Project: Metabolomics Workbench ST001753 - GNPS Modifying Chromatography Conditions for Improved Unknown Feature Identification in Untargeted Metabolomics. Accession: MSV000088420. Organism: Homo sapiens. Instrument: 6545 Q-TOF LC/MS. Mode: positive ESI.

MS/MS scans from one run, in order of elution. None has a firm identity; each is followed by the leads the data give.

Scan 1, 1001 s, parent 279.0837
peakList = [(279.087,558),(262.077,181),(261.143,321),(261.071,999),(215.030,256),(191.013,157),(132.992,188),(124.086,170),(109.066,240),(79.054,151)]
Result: By mass alone: 109.066 C7H9O+.

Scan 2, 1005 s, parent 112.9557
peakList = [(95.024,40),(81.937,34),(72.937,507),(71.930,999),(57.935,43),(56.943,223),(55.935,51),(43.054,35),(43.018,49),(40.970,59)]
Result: Likely inorganic or metal-containing ion. Confidence 0.80.

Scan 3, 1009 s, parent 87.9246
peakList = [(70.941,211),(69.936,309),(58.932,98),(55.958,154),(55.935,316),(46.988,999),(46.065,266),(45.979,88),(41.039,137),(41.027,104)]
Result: Likely inorganic or metal-containing ion. Confidence 0.80.

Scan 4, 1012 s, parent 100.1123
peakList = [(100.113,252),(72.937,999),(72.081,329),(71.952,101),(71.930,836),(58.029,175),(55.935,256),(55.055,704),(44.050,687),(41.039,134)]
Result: Ion C6H14N+, likely [M+H]+ of C6H13N; structure open.

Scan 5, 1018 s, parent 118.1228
peakList = [(118.123,265,"precursor"),(100.112,253,"C6H14N+"),(74.096,94,"C4H12N+"),(72.937,81),(72.081,514,"C4H10N+"),(59.073,999),(58.066,870,"C3H8N+"),(46.066,49,"C2H8N+"),(45.034,251,"C2H5O+"),(44.050,525,"C2H6N+")]
Result: [M+H]+ of C6H15NO, probably N,N-Diethylethanolamine, CCN(CC)CCO. Confidence 0.80.
Ranked candidates for C6H15NO [M+H]+: N,N-Diethylethanolamine, CCN(CC)CCO: 80%; not listed: 20%

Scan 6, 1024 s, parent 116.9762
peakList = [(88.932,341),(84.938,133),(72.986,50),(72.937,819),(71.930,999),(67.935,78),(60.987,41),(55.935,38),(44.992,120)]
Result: Likely inorganic or metal-containing ion. Confidence 0.80.

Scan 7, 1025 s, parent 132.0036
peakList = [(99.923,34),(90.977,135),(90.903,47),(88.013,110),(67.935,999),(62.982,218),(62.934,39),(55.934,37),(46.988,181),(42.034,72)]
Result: Likely inorganic or metal-containing ion. Confidence 0.80.

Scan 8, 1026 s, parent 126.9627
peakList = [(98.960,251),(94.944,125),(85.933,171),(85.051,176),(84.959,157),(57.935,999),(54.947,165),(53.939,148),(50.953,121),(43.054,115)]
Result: Likely inorganic or metal-containing ion. Confidence 0.80.

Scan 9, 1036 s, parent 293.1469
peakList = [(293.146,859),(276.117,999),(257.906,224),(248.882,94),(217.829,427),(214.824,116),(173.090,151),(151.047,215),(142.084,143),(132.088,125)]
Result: Composition C13H22N2NaO4+; not identified further. This scan alone may not settle the call.

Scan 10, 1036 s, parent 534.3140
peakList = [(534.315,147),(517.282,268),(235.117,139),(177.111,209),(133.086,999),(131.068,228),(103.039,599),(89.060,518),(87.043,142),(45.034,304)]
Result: By mass alone: 103.039 C4H7O3+, 89.060 C4H9O2+, 87.043 C4H7O2+, 45.034 C2H5O+. Possible markers: 89.060 (polyethylene glycol unit). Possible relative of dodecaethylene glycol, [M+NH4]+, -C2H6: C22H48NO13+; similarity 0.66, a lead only.

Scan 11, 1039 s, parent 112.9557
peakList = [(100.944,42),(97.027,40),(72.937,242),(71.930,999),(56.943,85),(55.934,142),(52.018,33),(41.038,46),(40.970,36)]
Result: Likely inorganic or metal-containing ion. Confidence 0.80.

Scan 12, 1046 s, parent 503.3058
peakList = [(503.305,62,"precursor"),(496.606,42),(327.209,35),(326.956,32),(177.110,158),(147.063,39),(133.086,686,"C6H13O3+"),(131.067,90),(89.060,999,"C4H9O2+"),(45.034,570,"C2H5O+")]
Result: [M+H]+ of C22H46O12, probably undecaethylene glycol, OCCOCCOCCOCCOCCOCCOCCOCCOCCOCCOCCO. Confidence 0.78.
Ranked candidates for C22H46O12 [M+H]+: undecaethylene glycol, OCCOCCOCCOCCOCCOCCOCCOCCOCCOCCOCCO: 78%; not listed: 22%

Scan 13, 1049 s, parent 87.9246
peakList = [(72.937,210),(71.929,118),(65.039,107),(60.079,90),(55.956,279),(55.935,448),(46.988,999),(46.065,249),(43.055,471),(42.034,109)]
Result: Likely inorganic or metal-containing ion. Confidence 0.80.

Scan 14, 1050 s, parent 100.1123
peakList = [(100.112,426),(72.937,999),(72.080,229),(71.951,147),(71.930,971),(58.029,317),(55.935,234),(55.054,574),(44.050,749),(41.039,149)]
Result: Ion C6H14N+, likely [M+H]+ of C6H13N; structure open. Much of the strong signal is not assigned to this ion.

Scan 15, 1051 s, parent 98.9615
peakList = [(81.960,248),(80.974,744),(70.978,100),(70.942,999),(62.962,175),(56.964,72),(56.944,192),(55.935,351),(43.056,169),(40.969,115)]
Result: Likely inorganic or metal-containing ion. Confidence 0.80.

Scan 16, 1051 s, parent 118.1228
peakList = [(118.122,129,"precursor"),(100.112,231,"C6H14N+"),(74.096,138,"C4H12N+"),(72.936,109),(72.081,395,"C4H10N+"),(59.073,999),(58.066,631,"C3H8N+"),(46.066,46,"C2H8N+"),(45.034,302,"C2H5O+"),(44.050,423,"C2H6N+")]
Result: [M+H]+ of C6H15NO, probably N,N-Diethylethanolamine, CCN(CC)CCO. Likely class: Organonitrogen compounds. Confidence 0.80.
Ranked candidates for C6H15NO [M+H]+: N,N-Diethylethanolamine, CCN(CC)CCO: 80%; not listed: 20%

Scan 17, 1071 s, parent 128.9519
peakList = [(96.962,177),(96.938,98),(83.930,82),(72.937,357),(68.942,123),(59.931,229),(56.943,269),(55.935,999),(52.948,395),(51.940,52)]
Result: Likely inorganic or metal-containing ion. Confidence 0.80.

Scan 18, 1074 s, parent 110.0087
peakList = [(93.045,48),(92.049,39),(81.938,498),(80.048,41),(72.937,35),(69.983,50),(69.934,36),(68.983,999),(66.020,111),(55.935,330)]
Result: Likely inorganic or metal-containing ion. Confidence 0.80.

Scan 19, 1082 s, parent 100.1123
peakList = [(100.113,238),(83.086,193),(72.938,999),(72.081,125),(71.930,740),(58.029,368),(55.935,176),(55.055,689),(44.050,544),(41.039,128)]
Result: Ion C6H14N+, likely [M+H]+ of C6H13N; structure open.

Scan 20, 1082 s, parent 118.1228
peakList = [(118.123,195,"precursor"),(100.112,242,"C6H14N+"),(74.097,156,"C4H12N+"),(72.937,109),(72.082,463,"C4H10N+"),(59.073,999),(58.066,714,"C3H8N+"),(46.066,64,"C2H8N+"),(45.034,278,"C2H5O+"),(44.050,523,"C2H6N+")]
Result: [M+H]+ of C6H15NO, probably N,N-Diethylethanolamine, CCN(CC)CCO. Confidence 0.80.
Ranked candidates for C6H15NO [M+H]+: N,N-Diethylethanolamine, CCN(CC)CCO: 80%; not listed: 20%

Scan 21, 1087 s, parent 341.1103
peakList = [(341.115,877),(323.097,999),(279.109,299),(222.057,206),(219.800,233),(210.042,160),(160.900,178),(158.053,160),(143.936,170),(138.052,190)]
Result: Formula candidates: C16H16F3N2O3+ (score 0.94, explains 52%). Top candidate: [M+H]+ of C16H15F3N2O3. If C16H16F3N2O3+: assigned ions: 323.097 C16H14F3N2O2+, 279.109 C15H14F3N2+, 222.057 C11H9FNO3+, 138.052 C5H7F3N+.

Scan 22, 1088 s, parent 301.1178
peakList = [(283.108,116,"C16H15N2O3+"),(256.097,102,"C15H14NO3+"),(255.112,181,"C15H15N2O2+"),(241.097,999,"C14H13N2O2+"),(240.086,163),(229.097,142,"C13H13N2O2+"),(226.071,303),(225.068,120),(164.875,118),(55.019,250)]
Result: Ion C16H17N2O4+, likely [M+H]+ of C16H16N2O4; structure open. Confidence 0.85.

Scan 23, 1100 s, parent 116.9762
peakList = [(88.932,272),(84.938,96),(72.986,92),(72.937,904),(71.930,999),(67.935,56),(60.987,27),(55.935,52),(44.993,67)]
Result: Likely inorganic or metal-containing ion. Confidence 0.80.

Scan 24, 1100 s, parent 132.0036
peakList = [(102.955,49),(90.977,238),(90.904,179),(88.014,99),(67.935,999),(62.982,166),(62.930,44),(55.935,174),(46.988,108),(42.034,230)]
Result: Likely inorganic or metal-containing ion. Confidence 0.80.

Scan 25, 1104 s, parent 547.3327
peakList = [(547.326,64,"precursor"),(370.975,57),(262.848,75),(177.111,196,"C8H17O4+"),(175.095,84,"C8H15O4+"),(133.085,999,"C6H13O3+"),(131.069,67,"C6H11O3+"),(89.059,574,"C4H9O2+"),(87.044,96,"C4H7O2+"),(45.034,752,"C2H5O+")]
Result: Best ion formula, uncertain: C24H51O13+. Confidence 0.84.

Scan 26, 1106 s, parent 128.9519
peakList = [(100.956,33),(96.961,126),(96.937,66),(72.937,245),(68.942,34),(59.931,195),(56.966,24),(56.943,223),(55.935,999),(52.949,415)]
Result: Likely inorganic or metal-containing ion. Confidence 0.80.

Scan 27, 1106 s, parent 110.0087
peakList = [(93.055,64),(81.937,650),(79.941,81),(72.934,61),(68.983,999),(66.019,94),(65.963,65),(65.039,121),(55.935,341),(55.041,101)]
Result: Likely inorganic or metal-containing ion. Confidence 0.80.

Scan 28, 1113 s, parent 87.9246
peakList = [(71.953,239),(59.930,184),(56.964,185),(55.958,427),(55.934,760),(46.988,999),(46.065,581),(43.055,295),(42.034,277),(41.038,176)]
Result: Losses from the precursor: CO to 59.930.

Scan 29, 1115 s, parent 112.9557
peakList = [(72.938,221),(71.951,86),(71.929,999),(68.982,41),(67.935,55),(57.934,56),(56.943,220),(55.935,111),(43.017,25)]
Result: Likely inorganic or metal-containing ion. Confidence 0.80.

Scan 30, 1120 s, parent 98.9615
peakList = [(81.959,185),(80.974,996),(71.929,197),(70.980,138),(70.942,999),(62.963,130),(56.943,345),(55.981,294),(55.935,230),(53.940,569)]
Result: Likely inorganic or metal-containing ion. Confidence 0.80.
